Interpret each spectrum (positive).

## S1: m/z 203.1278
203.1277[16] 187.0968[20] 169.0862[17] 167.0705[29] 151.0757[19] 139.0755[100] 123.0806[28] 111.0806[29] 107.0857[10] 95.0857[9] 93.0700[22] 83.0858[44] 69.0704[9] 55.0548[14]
[M+H]+ of C10H18O4; a weak lead is Sebacic acid, O=C(O)CCCCCCCCC(=O)O or something close to it. tR 102 s.
Peak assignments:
- 55.0548 C4H7+ (loss of C6H12O4)
- 69.0704 C5H9+ (loss of C5H10O4)
- 83.0858 C6H11+ (loss of C4H8O4)
- 93.0700 C7H9+ (loss of C3H10O4)
- 95.0857 C7H11+ (loss of C3H8O4)
- 107.0857 C8H11+ (loss of C2H8O4)
- 111.0806 C7H11O+ (loss of C3H8O3)
- 123.0806 C8H11O+ (loss of C2H8O3)
- 139.0755 C8H11O2+ (loss of C2H8O2)
- 151.0757 C9H11O2+ (loss of CH8O2)
- 169.0862 C9H13O3+ (loss of CH6O)
- 187.0968 C9H15O4+ (loss of CH4)
- 203.1277 C10H19O4+ (precursor)
Ranked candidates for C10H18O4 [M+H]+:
- Sebacic acid, O=C(O)CCCCCCCCC(=O)O 0.42
- none of these 0.58

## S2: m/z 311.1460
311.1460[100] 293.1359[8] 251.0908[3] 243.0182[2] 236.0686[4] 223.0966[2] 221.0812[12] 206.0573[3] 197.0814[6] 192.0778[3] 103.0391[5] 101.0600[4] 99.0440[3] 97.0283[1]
Tentative composition C14H24NaO6+. tR 102 s.
Peak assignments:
- 97.0283 C5H5O2+
- 99.0440 C5H7O2+
- 101.0600 C5H9O2+
- 103.0391 C4H7O3+
- 192.0778 C11H12O3+•
- 197.0814 C10H13O4+ (loss of C4H11NaO2)
- 223.0966 C12H15O4+ (loss of C2H9NaO2)
- 251.0908 C11H16NaO5+ (loss of C3H8O)
- 293.1359 C14H22NaO5+ (loss of H2O)
- 311.1460 C14H24NaO6+ (precursor)

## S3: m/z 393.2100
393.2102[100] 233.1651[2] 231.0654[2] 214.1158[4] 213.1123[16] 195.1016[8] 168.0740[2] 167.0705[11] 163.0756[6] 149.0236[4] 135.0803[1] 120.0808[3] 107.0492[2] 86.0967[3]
Small ions: 120.0808 C8H10N+, 86.0967 C5H12N+. tR 106 s.

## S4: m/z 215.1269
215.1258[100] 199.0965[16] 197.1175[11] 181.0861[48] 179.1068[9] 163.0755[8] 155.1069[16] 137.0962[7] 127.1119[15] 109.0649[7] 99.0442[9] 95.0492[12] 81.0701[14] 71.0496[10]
Precursor loses H2O to 197.1175, 2 H2O to 179.1068, C2H4O2 to 155.1069. Formula candidates: C11H19O4+ 0.85. Assuming C11H19O4+: assigned ions: 199.0965 C10H15O4+, 197.1175 C11H17O3+, 181.0861 C10H13O3+, 179.1068 C11H15O2+, 163.0755 C10H11O2+, 155.1069 C9H15O2+, 137.0962 C9H13O+, 127.1119 C8H15O+, 109.0649 C7H9O+, 99.0442 C5H7O2+, 95.0492 C6H7O+, 81.0701 C6H9+, 71.0496 C4H7O+. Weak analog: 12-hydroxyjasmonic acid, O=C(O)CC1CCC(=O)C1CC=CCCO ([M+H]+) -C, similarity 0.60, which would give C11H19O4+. tR 106 s.

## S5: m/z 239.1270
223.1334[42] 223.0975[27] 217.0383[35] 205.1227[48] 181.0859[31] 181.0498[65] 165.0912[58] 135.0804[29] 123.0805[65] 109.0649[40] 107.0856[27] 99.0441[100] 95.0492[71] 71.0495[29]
Tentative composition C13H19O4+. This scan alone may not settle the call. tR 107 s.
Peak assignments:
- 71.0495 C4H7O+ (loss of C9H12O3)
- 95.0492 C6H7O+ (loss of C7H12O3)
- 99.0441 C5H7O2+ (loss of C8H12O2)
- 107.0856 C8H11+ (loss of C5H8O4)
- 109.0649 C7H9O+ (loss of C6H10O3)
- 123.0805 C8H11O+ (loss of C5H8O3)
- 135.0804 C9H11O+ (loss of C4H8O3)
- 165.0912 C10H13O2+ (loss of C3H6O2)
- 181.0498 C9H9O4+ (loss of C4H10)
- 181.0859 C10H13O3+ (loss of C3H6O)
- 223.0975 C12H15O4+ (loss of CH4)

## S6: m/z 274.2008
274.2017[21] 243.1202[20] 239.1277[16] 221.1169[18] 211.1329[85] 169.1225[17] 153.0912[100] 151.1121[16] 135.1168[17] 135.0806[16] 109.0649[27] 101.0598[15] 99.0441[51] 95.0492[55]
Tentative composition C14H28NO4+. This scan alone may not settle the call. tR 108 s.
Peak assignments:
- 95.0492 C6H7O+ (loss of C8H21NO3)
- 99.0441 C5H7O2+ (loss of C9H21NO2)
- 101.0598 C5H9O2+ (loss of C9H19NO2)
- 109.0649 C7H9O+ (loss of C7H19NO3)
- 135.0806 C9H11O+ (loss of C5H17NO3)
- 135.1168 C10H15+ (loss of C4H13NO4)
- 169.1225 C10H17O2+ (loss of C4H11NO2)
- 211.1329 C12H19O3+ (loss of C2H9NO)
- 274.2017 C14H28NO4+ (precursor)

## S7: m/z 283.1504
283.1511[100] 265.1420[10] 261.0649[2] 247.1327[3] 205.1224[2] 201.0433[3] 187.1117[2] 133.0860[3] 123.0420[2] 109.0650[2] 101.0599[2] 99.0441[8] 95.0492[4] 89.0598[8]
Tentative composition C13H24NaO5+. This scan alone may not settle the call. tR 108 s.
Peak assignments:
- 89.0598 C4H9O2+ (loss of C9H15NaO3)
- 95.0492 C6H7O+ (loss of C7H17NaO4)
- 99.0441 C5H7O2+ (loss of C8H17NaO3)
- 101.0599 C5H9O2+ (loss of C8H15NaO3)
- 109.0650 C7H9O+ (loss of C6H15NaO4)
- 123.0420 C5H8NaO2+ (loss of C8H16O3)
- 133.0860 C6H13O3+ (loss of C7H11NaO2)
- 187.1117 C13H15O+ (loss of H9NaO4)
- 205.1224 C13H17O2+ (loss of H7NaO3)
- 265.1420 C13H22NaO4+ (loss of H2O)
- 283.1511 C13H24NaO5+ (precursor)

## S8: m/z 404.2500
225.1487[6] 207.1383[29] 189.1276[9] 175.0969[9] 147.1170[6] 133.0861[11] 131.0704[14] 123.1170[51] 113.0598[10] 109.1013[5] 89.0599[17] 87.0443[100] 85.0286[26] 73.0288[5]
Tentative composition C16H38NO10+. Another ion of the same compound would help confirm this. tR 110 s.
Peak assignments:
- 73.0288 C3H5O2+
- 85.0286 C4H5O2+
- 87.0443 C4H7O2+
- 89.0599 C4H9O2+
- 109.1013 C8H13+
- 113.0598 C6H9O2+
- 123.1170 C9H15+
- 131.0704 C6H11O3+
- 133.0861 C6H13O3+
- 147.1170 C11H15+
- 175.0969 C8H15O4+
- 189.1276 C13H17O+
- 207.1383 C13H19O2+ (loss of C3H19NO8)
- 225.1487 C13H21O3+ (loss of C3H17NO7)

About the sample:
Source: Homo sapiens
Instrument: Q Exactive
Preparation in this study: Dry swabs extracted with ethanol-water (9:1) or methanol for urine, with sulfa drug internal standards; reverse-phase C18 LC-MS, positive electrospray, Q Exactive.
Material: oral cavity
Clinical group: healthy
Method: C18 positive ESI, Q Exactive
Extract: ethanol-water (9:1)
Project: Amerindians UrbanizationGradient
